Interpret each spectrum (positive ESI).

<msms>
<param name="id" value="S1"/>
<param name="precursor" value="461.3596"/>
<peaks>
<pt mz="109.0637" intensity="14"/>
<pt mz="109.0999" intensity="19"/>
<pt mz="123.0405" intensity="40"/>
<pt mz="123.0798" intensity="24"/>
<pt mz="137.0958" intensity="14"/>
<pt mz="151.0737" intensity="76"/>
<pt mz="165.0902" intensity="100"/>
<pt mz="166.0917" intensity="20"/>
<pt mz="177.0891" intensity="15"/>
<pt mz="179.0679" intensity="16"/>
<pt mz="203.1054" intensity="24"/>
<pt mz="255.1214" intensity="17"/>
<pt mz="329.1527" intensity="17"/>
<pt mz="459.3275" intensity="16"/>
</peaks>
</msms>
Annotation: Tentative composition C29H49O4+. The call may need more than this one scan. Some main peaks are unassigned, so the spectrum may be mixed. It comes off at 7.3 min.

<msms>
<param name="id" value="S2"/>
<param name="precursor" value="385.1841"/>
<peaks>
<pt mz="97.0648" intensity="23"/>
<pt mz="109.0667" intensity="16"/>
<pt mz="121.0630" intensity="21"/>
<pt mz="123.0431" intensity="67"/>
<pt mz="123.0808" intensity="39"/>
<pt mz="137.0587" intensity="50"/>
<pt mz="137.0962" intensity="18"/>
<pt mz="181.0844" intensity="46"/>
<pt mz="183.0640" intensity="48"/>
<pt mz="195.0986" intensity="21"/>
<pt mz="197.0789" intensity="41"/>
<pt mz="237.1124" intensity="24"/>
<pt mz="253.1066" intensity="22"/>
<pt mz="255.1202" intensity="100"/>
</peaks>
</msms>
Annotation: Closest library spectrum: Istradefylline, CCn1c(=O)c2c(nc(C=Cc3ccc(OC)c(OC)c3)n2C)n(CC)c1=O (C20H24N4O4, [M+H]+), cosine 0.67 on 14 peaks; too weak to name it. Tentative formulas, best first: C17H30NaO8+ (92% of fragment height). It comes off at 9.5 min.

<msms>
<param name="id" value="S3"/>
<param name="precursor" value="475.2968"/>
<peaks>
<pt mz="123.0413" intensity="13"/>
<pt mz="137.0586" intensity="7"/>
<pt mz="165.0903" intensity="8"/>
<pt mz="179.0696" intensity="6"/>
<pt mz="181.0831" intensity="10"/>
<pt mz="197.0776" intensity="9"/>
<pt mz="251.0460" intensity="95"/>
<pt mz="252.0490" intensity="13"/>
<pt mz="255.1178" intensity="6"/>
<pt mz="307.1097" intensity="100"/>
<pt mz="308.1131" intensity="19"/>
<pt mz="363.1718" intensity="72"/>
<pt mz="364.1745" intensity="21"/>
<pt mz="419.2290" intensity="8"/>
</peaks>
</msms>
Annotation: Likely formula C28H43O4P ([M+H]+, ion C28H44O4P+). It comes off at 8.4 min.
Structure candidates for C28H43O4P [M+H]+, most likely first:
bis(2,4-ditert-butylphenyl) hydrogen phosphate, CC(C)(C)c1ccc(OP(=O)(O)Oc2ccc(C(C)(C)C)cc2C(C)(C)C)c(C(C)(C)C)c1 (44%)
bis(2,6-ditert-butylphenyl) hydrogen phosphate, CC(C)(C)c1cccc(C(C)(C)C)c1OP(=O)(O)Oc1c(C(C)(C)C)cccc1C(C)(C)C (7%)
bis(4-tert-butylphenyl) 2-ethylhexyl phosphate, CCCCC(CC)COP(=O)(Oc1ccc(C(C)(C)C)cc1)Oc1ccc(C(C)(C)C)cc1 (4%)
CC(C)(C)CC(C)(C)c1ccc(OP(=O)(O)Oc2ccc(C(C)(C)CC(C)(C)C)cc2)cc1 (3%)
not listed (42%)
Assigned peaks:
363.1718 C20H28O4P+
307.1097 C16H20O4P+
255.1178 C20H15+
251.0460 C12H12O4P+

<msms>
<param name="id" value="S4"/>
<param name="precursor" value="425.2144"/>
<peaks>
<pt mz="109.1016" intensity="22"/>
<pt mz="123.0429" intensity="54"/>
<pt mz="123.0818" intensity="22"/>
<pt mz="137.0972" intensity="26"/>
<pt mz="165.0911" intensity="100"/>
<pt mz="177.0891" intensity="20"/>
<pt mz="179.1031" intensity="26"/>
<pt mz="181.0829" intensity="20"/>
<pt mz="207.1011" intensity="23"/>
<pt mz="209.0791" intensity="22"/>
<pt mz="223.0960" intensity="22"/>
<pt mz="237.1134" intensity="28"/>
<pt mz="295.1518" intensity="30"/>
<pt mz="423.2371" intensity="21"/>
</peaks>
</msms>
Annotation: Tentative composition C20H34NaO8+. The call may need more than this one scan. It comes off at 8.7 min.
Assigned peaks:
237.1134 C13H17O4+
209.0791 C9H14NaO4+
181.0829 C8H14NaO3+
179.1031 C9H16NaO2+
177.0891 C9H14NaO2+
165.0911 C10H13O2+
137.0972 C9H13O+
123.0818 C8H11O+
109.1016 C8H13+

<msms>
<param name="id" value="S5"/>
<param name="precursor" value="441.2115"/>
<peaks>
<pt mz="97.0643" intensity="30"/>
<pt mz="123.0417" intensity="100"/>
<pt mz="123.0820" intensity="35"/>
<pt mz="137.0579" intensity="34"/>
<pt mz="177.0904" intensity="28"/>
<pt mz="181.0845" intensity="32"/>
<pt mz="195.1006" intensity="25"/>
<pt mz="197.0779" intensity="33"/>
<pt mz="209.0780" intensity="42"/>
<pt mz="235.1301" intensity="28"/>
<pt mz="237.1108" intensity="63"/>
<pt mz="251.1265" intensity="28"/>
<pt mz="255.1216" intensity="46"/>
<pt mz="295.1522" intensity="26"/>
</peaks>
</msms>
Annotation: Tentative composition C20H34NaO9+. A better scan would help confirm this. It comes off at 10.2 min.
Assigned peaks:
295.1522 C14H24NaO5+
235.1301 C12H20NaO3+
209.0780 C9H14NaO4+
197.0779 C8H14NaO4+
181.0845 C8H14NaO3+
137.0579 C6H10NaO2+
123.0820 C8H11O+
123.0417 C5H8NaO2+
97.0643 C6H9O+

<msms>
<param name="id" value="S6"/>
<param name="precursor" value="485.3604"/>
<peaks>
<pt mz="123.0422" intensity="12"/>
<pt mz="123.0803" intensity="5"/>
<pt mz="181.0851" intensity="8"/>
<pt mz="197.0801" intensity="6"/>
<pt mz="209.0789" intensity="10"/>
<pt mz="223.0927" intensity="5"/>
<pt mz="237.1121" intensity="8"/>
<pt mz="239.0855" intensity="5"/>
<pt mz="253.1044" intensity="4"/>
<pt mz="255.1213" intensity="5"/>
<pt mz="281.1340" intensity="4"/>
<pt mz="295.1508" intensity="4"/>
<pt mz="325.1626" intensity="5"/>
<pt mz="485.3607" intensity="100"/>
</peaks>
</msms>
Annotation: Tentative composition C31H49O4+. A better scan would help confirm this. It comes off at 8.6 min.

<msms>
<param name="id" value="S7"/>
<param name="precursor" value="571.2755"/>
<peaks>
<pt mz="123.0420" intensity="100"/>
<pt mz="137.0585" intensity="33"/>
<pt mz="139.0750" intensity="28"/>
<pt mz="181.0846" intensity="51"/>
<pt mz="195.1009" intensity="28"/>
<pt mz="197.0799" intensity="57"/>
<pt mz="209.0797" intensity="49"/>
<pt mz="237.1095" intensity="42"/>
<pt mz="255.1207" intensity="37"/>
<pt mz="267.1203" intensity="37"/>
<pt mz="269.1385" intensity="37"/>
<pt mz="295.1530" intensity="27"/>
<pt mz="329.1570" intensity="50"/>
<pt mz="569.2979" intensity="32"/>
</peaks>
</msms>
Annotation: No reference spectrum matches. No confident formula. It comes off at 9.8 min.

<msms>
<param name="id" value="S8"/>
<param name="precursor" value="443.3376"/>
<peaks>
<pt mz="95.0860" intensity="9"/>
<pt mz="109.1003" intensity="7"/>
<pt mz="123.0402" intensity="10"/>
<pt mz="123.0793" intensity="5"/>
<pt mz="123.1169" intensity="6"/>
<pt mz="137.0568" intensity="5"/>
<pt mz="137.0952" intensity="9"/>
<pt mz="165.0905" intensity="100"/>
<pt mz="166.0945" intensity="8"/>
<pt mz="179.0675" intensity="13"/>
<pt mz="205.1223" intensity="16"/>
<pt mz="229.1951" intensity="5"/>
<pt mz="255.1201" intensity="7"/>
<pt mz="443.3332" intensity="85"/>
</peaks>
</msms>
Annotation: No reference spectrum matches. No confident formula. Low-mass fragments fit 123.1169 C9H15+, 95.0860 C7H11+. It comes off at 7.9 min.

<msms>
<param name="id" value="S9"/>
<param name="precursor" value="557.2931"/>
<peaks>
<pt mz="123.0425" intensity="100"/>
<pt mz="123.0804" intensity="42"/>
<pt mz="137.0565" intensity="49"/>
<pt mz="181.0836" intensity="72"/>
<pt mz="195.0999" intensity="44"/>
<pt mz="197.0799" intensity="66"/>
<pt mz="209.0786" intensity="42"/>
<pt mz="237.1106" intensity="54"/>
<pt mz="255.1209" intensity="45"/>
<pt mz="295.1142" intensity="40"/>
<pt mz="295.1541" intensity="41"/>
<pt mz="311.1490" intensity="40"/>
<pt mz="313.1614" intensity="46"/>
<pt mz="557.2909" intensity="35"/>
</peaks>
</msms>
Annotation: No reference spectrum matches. Tentative formulas, best first: C26H46NaO11+ (96% of fragment height). It comes off at 10.1 min.

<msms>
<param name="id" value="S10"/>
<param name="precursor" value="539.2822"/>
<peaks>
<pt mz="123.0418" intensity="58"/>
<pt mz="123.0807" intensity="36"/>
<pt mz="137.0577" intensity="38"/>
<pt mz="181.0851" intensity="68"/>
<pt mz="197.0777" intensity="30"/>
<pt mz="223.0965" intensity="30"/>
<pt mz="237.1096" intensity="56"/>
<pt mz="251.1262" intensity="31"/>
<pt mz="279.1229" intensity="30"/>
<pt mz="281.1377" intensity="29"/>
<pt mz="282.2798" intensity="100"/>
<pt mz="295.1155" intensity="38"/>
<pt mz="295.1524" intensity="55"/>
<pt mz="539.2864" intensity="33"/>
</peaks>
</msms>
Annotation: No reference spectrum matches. No confident formula. It comes off at 10.2 min.

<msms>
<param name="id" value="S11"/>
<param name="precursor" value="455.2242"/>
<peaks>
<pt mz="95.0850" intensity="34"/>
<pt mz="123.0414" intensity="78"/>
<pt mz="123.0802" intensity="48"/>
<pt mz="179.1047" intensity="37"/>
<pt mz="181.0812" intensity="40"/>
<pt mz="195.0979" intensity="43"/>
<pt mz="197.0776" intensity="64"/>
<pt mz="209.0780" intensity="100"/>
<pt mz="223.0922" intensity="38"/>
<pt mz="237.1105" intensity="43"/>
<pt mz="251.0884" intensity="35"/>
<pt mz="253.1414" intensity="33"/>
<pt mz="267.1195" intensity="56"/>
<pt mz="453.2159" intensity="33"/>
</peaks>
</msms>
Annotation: Likely formula C21H36O9 ([M+Na]+, ion C21H36NaO9+). A better scan would help confirm this. It comes off at 8.1 min.
Assigned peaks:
267.1195 C12H20NaO5+
253.1414 C12H22NaO4+
251.0884 C11H16NaO5+
209.0780 C9H14NaO4+
197.0776 C8H14NaO4+
195.0979 C9H16NaO3+
179.1047 C9H16NaO2+
123.0802 C8H11O+
123.0414 C5H8NaO2+
95.0850 C7H11+

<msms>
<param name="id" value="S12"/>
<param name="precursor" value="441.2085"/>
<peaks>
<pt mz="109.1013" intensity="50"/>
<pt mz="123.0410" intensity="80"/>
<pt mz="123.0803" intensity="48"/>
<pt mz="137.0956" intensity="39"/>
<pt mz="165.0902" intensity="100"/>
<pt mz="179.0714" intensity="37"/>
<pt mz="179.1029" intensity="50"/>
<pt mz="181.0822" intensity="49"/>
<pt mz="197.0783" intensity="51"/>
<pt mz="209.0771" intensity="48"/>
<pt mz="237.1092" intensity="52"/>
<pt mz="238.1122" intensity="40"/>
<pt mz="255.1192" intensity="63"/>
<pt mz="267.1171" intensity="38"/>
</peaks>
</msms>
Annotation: Likely formula C20H34O9 ([M+Na]+, ion C20H34NaO9+). A better scan would help confirm this. It comes off at 8.0 min.
Assigned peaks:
255.1192 C11H20NaO5+
237.1092 C11H18NaO4+
209.0771 C9H14NaO4+
197.0783 C8H14NaO4+
181.0822 C8H14NaO3+
179.1029 C9H16NaO2+
179.0714 C10H11O3+
137.0956 C9H13O+
123.0803 C8H11O+
123.0410 C5H8NaO2+
109.1013 C8H13+

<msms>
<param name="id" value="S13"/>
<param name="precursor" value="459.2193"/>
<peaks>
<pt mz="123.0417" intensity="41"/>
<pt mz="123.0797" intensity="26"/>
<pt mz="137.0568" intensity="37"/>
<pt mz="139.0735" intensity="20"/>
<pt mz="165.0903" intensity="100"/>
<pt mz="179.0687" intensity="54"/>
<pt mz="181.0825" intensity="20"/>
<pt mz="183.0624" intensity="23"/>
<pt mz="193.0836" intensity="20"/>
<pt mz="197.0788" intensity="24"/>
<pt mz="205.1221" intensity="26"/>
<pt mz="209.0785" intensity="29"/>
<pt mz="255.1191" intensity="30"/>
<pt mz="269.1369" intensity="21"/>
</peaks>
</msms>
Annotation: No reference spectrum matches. Tentative formulas, best first: C20H36NaO10+ (92% of fragment height). It comes off at 8.3 min.

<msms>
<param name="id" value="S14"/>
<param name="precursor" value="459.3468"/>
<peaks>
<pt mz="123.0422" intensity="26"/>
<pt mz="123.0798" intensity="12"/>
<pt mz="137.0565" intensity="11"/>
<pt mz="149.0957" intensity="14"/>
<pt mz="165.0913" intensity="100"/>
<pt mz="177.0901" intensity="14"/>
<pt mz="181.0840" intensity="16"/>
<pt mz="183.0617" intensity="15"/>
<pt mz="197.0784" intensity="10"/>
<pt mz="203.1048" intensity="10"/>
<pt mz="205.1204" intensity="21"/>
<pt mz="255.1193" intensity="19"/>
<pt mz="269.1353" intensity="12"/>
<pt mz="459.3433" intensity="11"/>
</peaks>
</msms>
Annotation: Tentative composition C29H47O4+. It comes off at 8.4 min.
Assigned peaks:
459.3433 C29H47O4+ (precursor)
177.0901 C11H13O2+
165.0913 C10H13O2+
149.0957 C10H13O+
123.0798 C8H11O+

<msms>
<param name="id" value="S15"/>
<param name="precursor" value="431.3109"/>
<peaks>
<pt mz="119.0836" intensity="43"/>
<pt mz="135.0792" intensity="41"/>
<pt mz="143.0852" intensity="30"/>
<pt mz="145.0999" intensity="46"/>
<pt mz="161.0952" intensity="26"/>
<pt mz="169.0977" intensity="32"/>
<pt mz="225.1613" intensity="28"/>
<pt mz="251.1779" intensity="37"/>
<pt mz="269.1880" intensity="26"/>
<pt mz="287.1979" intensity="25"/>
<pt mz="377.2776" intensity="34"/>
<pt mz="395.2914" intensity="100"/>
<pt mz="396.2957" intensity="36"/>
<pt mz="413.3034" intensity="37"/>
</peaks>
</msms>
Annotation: Tentative composition C22H43N2O6+. The call may need more than this one scan. It comes off at 6.2 min.
Structure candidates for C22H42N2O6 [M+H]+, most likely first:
N-3-hydroxy-13-methyl-hexadecanoyl glycyl-serine, CC(C)CCCCCCCCCCCC(O)CC(=O)NCC(=O)NC(CO)C(=O)O (28%)
not listed (72%)
Assigned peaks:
413.3034 C22H41N2O5+ (H2O lost)
395.2914 C22H39N2O4+ (2 H2O lost)
287.1979 C14H27N2O4+
225.1613 C12H21N2O2+
169.0977 C8H13N2O2+
161.0952 C11H13O+
143.0852 C11H11+
135.0792 C9H11O+

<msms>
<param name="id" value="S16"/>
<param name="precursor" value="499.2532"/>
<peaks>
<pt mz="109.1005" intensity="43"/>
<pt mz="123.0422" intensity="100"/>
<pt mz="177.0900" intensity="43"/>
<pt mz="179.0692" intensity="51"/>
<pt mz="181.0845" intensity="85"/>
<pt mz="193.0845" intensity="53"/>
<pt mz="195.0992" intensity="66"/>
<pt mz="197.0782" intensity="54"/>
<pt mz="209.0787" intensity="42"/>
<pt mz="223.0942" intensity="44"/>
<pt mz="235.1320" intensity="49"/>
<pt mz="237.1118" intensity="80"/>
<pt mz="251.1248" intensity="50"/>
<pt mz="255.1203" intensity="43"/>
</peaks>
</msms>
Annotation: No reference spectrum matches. Tentative formulas, best first: C23H40NaO10+ (96% of fragment height). It comes off at 10.4 min.

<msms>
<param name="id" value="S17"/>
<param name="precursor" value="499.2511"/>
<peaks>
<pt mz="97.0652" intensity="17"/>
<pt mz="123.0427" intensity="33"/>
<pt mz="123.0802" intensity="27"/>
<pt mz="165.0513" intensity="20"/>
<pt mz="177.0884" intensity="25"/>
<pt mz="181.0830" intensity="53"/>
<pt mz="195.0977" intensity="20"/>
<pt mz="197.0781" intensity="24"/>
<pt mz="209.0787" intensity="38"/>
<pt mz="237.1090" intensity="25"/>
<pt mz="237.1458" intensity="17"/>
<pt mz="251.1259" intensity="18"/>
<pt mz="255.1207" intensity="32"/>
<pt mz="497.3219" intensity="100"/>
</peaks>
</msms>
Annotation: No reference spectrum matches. No confident formula. It comes off at 8.3 min.

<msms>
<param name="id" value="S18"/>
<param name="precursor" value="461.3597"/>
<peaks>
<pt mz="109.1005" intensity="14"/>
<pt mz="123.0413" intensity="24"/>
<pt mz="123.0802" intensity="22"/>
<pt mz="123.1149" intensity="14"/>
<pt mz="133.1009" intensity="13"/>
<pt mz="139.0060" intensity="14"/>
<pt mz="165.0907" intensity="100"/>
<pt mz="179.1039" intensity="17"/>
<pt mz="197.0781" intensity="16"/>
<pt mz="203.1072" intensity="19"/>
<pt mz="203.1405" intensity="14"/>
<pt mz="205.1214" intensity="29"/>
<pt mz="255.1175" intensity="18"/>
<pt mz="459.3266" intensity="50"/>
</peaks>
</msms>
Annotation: Tentative composition C29H49O4+. This ion alone may not settle the call. It comes off at 7.2 min.

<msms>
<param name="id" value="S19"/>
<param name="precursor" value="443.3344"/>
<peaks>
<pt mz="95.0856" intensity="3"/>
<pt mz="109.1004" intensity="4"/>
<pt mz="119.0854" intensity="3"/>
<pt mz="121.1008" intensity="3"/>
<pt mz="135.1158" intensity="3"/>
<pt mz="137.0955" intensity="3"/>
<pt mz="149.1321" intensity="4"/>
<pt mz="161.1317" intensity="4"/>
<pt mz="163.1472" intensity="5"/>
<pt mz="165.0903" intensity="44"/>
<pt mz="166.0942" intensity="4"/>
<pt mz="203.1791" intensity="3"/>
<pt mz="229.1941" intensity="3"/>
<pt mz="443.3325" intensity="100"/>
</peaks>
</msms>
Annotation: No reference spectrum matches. Tentative formulas, best first: C25H47O6+ (95% of fragment height). Low-mass fragments fit 95.0856 C7H11+. It comes off at 7.8 min.

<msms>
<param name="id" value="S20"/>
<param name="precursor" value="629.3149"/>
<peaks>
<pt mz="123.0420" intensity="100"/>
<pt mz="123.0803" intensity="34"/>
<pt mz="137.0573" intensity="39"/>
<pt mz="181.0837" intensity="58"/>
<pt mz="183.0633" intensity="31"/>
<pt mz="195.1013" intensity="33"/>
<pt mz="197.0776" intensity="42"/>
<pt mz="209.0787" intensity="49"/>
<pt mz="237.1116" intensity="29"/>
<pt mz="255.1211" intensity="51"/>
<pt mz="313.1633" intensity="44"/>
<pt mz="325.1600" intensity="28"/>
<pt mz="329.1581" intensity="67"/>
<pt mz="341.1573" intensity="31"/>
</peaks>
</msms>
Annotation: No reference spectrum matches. Tentative formulas, best first: C29H50NaO13+ (100% of fragment height). It comes off at 9.6 min.

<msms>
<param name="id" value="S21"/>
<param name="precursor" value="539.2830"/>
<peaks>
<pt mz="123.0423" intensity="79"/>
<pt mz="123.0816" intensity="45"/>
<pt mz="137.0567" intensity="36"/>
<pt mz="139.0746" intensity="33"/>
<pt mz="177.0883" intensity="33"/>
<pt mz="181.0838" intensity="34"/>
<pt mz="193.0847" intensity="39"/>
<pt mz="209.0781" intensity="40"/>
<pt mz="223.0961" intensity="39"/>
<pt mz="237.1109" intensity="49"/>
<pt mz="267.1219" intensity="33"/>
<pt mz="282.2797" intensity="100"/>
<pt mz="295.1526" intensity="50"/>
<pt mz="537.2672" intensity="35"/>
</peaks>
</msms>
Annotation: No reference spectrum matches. No confident formula. Low-mass fragments fit 123.0816 C8H11O+. It comes off at 10.2 min.

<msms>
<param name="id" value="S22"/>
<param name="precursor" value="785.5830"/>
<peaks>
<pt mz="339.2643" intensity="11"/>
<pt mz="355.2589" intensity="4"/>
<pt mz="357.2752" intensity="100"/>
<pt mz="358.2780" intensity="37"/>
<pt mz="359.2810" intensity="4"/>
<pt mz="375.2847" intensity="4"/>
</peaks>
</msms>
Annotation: Tentative composition C48H79O8+. The selected precursor is its M+2 isotope peak. It comes off at 6.5 min.

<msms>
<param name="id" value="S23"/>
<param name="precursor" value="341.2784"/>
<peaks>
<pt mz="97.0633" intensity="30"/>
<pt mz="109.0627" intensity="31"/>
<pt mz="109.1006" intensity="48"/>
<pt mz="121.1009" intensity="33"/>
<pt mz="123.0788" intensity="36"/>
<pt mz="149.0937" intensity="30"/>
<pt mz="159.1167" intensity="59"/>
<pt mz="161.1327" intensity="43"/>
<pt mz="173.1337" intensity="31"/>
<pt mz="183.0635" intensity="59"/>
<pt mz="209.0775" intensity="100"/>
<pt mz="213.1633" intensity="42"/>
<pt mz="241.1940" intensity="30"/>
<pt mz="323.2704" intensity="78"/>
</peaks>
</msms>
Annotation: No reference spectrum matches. No confident formula. It comes off at 7.4 min.

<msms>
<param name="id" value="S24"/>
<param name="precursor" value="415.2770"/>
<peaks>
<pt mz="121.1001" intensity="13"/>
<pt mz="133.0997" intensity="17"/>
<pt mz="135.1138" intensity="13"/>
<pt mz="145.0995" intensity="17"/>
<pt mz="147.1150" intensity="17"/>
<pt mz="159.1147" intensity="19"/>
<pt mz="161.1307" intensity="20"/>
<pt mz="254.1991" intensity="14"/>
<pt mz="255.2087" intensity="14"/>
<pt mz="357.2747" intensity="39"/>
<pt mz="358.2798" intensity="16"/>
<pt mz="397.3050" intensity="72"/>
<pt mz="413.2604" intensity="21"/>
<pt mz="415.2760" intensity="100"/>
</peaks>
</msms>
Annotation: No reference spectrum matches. No confident formula. It comes off at 6.5 min.

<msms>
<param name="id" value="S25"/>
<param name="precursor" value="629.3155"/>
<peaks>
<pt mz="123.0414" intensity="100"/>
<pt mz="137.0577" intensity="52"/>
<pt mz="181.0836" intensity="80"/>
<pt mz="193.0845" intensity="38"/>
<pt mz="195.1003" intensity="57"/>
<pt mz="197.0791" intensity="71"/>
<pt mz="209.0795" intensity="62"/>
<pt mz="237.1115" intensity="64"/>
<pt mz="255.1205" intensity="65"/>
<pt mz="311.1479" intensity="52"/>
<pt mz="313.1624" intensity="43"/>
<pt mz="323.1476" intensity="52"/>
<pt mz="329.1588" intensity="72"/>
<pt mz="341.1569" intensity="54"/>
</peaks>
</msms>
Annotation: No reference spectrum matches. Tentative formulas, best first: C29H50NaO13+ (96% of fragment height). It comes off at 9.7 min.

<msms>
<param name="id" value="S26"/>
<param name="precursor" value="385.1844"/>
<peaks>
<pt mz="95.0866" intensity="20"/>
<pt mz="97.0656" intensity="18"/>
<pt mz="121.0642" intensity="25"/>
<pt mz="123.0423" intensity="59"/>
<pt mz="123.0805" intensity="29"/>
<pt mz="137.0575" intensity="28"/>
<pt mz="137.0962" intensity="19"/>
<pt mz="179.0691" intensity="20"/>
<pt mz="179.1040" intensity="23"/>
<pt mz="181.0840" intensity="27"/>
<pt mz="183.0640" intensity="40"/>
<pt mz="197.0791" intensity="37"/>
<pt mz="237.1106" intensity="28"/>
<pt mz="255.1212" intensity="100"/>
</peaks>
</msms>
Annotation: Tentative composition C17H30NaO8+. It comes off at 10.1 min.
Assigned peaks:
237.1106 C11H18NaO4+
197.0791 C8H14NaO4+
181.0840 C8H14NaO3+
179.1040 C9H16NaO2+
137.0962 C9H13O+
137.0575 C6H10NaO2+
123.0805 C8H11O+
123.0423 C5H8NaO2+
121.0642 C8H9O+
97.0656 C6H9O+
95.0866 C7H11+

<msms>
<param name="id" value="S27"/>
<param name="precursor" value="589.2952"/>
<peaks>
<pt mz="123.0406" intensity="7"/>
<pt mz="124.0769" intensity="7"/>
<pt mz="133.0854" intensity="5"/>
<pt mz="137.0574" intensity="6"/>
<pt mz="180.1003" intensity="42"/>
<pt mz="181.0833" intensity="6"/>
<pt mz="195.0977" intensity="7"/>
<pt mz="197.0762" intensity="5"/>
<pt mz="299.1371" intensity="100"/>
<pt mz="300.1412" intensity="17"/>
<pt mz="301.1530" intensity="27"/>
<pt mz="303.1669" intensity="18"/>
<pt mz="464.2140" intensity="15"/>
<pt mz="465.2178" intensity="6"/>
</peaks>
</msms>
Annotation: Likely formula C33H40N4O6 ([M+H]+, ion C33H41N4O6+). It comes off at 7.0 min.
Structure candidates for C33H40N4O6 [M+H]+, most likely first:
C=CC1=C(C)C(Cc2[nH]c(Cc3[nH]c(CC4NC(=O)C(C)=C4C=C)c(C)c3CCC(=O)O)c(CCC(=O)O)c2C)NC1=O (22%)
not listed (78%)
Assigned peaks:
303.1669 C12H23N4O5+
197.0762 C5H13N2O6+
195.0977 C6H15N2O5+
181.0833 C5H13N2O5+
124.0769 C7H10NO+
123.0406 C2H7N2O4+

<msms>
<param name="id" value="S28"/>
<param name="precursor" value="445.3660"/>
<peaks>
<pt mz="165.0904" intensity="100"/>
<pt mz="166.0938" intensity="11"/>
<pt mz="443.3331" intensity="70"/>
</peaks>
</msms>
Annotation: Likely formula C29H48O3 ([M+H]+, ion C29H49O3+). It comes off at 7.8 min.
Structure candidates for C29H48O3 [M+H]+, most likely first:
Cc1c(C)c2c(c(C)c1O)CCC(C)(CCCC(C)CCCC(C)CCCC(C)C=O)O2 (in silico) (8%)
Cc1c(C)c2c(c(C)c1O)CC(=O)C(C)(CCCC(C)CCCC(C)CCCC(C)C)O2 (4%)
Cc1c(C)c2c(c(C)c1O)CCC(C)(CCCC(C)CCCC(C)CCCC1(C)CO1)O2 (in silico) (4%)
not listed (84%)
Assigned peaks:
165.0904 C10H13O2+

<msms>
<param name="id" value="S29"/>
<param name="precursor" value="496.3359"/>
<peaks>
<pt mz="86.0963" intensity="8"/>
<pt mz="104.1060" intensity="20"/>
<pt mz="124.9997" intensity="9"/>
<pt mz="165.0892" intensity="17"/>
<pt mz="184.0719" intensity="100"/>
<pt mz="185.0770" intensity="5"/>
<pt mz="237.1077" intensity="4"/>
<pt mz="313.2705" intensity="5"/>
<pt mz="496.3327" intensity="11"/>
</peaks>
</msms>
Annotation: Ion formula C24H51NO7P+; adduct and structure open. A better scan would help confirm this. It comes off at 7.0 min.
Assigned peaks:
124.9997 C2H6O4P+
104.1060 C5H14NO+
86.0963 C5H12N+

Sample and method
Source: Homo sapiens
Mass spectrometer: maXis
Material: feces (swab extract)
Method: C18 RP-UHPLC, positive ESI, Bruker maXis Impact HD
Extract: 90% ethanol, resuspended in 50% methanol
Data set: feeding study
